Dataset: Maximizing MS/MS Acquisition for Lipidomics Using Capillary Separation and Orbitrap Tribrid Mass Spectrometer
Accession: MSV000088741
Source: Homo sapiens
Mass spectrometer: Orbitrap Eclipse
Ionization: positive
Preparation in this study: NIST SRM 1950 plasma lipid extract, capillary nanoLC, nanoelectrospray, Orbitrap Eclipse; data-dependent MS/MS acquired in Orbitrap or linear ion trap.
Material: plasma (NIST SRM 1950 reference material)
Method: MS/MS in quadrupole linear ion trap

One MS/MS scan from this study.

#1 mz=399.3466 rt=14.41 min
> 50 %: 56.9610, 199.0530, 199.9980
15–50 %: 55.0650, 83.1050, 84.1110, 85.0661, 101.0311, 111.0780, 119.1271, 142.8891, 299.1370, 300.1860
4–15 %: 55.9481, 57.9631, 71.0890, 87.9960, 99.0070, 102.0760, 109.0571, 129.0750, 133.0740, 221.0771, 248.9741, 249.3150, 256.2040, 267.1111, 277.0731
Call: Best ion formula, uncertain: C24H47O4+. Some main peaks are unassigned, so the spectrum may be mixed.
